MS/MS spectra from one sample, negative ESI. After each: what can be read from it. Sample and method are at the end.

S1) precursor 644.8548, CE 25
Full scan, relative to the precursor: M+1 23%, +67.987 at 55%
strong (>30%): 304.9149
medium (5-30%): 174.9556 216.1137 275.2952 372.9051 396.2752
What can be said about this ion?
Likely inorganic or metal-containing ion. Estimated probability 0.80. Observed at 6.7 min.

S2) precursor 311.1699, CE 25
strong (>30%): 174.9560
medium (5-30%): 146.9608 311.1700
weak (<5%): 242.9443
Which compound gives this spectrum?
Ion formula probably C17H27O3S-. This spectrum alone may not be enough to confirm it. Much of the strong signal is not assigned to this ion. The spectrum may be mixed. Observed at 6.7 min.

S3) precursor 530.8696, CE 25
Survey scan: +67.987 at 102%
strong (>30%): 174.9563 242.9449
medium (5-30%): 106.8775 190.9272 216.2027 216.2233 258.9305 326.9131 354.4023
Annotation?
Likely inorganic or metal-containing ion. Estimated probability 0.80. Observed at 6.8 min.

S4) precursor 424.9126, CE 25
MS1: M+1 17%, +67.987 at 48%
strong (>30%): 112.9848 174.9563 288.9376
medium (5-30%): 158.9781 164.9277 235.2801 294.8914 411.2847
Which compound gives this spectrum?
Likely inorganic or metal-containing ion. Estimated probability 0.80. Observed at 6.8 min.

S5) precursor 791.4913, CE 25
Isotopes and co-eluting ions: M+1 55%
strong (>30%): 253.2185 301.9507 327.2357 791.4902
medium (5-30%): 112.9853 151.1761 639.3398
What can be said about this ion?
The ion is C44H72O10P-. A better scan would help confirm this. Observed at 6.8 min.

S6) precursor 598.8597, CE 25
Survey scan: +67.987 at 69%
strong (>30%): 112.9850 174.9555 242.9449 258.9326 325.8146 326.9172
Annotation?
Likely inorganic or metal-containing ion. Estimated probability 0.80. Observed at 6.8 min.

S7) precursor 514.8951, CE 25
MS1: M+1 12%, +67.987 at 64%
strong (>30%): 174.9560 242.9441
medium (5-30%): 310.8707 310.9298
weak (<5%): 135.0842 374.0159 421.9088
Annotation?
Likely inorganic or metal-containing ion. Estimated probability 0.80. Observed at 6.8 min.

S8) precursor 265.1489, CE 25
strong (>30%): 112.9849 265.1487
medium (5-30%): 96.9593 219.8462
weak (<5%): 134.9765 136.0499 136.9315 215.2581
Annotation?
Ion formula probably C12H25O4S-. Observed at 6.8 min.

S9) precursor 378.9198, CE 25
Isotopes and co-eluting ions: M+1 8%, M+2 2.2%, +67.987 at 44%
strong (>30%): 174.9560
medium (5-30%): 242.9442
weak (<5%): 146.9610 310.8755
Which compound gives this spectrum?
Likely inorganic or metal-containing ion. Estimated probability 0.80. Observed at 6.8 min.

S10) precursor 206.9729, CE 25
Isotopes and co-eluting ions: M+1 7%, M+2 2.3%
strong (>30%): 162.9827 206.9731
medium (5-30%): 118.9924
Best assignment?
Likely inorganic or metal-containing ion. A better scan would help confirm this. Estimated probability 0.78. Observed at 6.8 min.

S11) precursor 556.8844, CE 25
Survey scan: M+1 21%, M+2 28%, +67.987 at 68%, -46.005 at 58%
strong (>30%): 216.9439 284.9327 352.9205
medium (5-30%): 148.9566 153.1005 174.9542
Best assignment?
Likely inorganic or metal-containing ion. Estimated probability 0.80. Observed at 6.8 min.

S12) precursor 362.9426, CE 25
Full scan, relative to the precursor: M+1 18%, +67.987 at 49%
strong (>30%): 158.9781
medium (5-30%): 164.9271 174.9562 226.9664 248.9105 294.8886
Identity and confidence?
Likely inorganic or metal-containing ion. Estimated probability 0.80. Observed at 6.8 min.

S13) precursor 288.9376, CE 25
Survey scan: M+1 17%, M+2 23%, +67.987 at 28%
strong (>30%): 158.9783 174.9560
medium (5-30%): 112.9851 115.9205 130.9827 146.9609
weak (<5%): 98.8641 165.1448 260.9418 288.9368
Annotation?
Likely inorganic or metal-containing ion. Estimated probability 0.80. Observed at 6.8 min.

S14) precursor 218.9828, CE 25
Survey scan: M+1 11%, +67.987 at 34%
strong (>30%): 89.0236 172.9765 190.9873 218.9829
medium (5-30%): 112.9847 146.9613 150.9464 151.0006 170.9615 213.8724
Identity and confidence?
Likely inorganic or metal-containing ion. Estimated probability 0.80. Observed at 6.8 min.

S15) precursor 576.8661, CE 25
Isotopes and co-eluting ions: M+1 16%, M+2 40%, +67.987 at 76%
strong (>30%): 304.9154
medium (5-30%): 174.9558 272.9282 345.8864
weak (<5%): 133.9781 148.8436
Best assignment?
Likely inorganic or metal-containing ion. Estimated probability 0.65. Observed at 6.8 min.

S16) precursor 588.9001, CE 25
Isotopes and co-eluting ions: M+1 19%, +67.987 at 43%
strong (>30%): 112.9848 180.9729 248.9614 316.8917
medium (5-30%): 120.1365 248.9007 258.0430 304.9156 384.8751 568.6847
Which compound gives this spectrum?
Likely inorganic or metal-containing ion. Estimated probability 0.80. Observed at 6.8 min.

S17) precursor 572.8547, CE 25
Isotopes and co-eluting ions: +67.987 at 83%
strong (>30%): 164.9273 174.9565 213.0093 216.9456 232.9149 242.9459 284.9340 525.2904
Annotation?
Likely inorganic or metal-containing ion. A better scan would help confirm this. Estimated probability 0.78. Observed at 6.8 min.

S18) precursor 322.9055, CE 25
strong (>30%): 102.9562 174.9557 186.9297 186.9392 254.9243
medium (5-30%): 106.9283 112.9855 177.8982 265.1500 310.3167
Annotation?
Likely inorganic or metal-containing ion. Estimated probability 0.80. The spectrum may be mixed. Observed at 6.8 min.

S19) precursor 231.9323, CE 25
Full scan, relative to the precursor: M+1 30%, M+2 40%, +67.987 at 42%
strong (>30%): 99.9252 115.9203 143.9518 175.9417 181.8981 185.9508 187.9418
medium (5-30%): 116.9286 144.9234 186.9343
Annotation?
Likely inorganic or metal-containing ion. Estimated probability 0.80. Observed at 6.8 min.

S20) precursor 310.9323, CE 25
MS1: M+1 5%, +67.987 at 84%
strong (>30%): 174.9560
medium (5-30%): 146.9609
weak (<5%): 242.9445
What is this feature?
Likely inorganic or metal-containing ion. Estimated probability 0.80. Observed at 6.8 min.

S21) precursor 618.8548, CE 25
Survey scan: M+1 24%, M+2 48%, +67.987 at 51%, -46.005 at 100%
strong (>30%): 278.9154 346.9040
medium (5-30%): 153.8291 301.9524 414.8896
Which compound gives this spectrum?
Likely inorganic or metal-containing ion. Estimated probability 0.80. Observed at 6.8 min.

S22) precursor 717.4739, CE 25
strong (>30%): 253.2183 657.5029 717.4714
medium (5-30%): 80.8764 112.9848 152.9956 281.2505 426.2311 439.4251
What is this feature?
Ion formula probably C38H70O10P-. Estimated probability 0.58. The spectrum may be mixed. Observed at 6.8 min.
Peaks:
152.9956 = C3H6O5P-
253.2183 = C16H29O2-
281.2505 = C18H33O2-
717.4714 = C38H70O10P- precursor

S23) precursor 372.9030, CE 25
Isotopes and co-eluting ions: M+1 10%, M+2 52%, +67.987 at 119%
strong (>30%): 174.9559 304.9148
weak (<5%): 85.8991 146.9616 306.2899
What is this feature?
Likely inorganic or metal-containing ion. Estimated probability 0.80. Observed at 6.8 min.

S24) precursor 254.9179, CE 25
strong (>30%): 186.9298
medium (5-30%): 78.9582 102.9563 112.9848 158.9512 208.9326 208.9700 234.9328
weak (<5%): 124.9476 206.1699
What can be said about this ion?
Likely inorganic or metal-containing ion. Estimated probability 0.80. The spectrum may be mixed. Observed at 6.8 min.

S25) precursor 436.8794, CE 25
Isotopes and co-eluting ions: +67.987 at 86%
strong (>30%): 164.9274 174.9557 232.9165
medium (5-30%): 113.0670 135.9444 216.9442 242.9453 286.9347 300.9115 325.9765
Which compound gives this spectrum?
Likely inorganic or metal-containing ion. Estimated probability 0.80. Observed at 6.9 min.

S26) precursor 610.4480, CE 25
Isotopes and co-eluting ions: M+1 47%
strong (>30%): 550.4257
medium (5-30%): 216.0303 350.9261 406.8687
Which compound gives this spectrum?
Ion formula probably C31H65NO8P-. Estimated probability 0.50. Observed at 6.9 min.
Peaks:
550.4257 = C29H61NO6P- (loss of C2H4O2)

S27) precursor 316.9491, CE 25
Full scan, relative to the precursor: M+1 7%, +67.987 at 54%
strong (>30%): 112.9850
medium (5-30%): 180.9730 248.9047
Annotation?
Likely inorganic or metal-containing ion. Estimated probability 0.80. Observed at 6.9 min.

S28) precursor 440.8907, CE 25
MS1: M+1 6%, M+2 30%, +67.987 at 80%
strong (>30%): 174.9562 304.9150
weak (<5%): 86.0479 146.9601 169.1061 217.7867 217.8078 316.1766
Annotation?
Likely inorganic or metal-containing ion. A better scan would help confirm this. Estimated probability 0.78. Observed at 6.9 min.

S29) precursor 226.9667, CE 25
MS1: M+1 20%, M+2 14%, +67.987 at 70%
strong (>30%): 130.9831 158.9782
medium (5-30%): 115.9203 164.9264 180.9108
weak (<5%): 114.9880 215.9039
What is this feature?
Likely inorganic or metal-containing ion. Estimated probability 0.80. Observed at 6.9 min.

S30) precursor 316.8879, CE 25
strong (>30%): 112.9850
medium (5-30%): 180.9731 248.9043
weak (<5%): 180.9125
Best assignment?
Likely inorganic or metal-containing ion. Estimated probability 0.80. The spectrum may be mixed. Observed at 6.9 min.

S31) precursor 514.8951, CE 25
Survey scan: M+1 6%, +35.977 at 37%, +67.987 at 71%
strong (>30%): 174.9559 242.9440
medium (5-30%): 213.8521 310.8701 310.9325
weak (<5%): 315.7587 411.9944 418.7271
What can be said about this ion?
Likely inorganic or metal-containing ion. Estimated probability 0.80. Observed at 6.9 min.

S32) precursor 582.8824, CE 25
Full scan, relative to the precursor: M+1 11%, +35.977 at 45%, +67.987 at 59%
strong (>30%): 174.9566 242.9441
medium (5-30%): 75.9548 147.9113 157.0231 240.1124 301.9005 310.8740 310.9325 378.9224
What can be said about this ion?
Likely inorganic or metal-containing ion. Estimated probability 0.80. Observed at 6.9 min.

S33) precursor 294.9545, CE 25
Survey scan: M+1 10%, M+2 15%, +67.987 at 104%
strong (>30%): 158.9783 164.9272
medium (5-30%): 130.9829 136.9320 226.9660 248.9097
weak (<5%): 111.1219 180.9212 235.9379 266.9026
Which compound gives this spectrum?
Likely inorganic or metal-containing ion. Estimated probability 0.80. Observed at 6.9 min.

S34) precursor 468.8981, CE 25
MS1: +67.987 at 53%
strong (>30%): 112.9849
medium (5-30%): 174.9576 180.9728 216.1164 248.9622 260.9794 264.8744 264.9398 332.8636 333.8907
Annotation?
Likely inorganic or metal-containing ion. Estimated probability 0.80. Observed at 6.9 min.

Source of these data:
Species: Homo sapiens
Acquired on: ABI Sciex 6600 TripleTOF
Genotype: wild type
Material: Cultured cells
Strain: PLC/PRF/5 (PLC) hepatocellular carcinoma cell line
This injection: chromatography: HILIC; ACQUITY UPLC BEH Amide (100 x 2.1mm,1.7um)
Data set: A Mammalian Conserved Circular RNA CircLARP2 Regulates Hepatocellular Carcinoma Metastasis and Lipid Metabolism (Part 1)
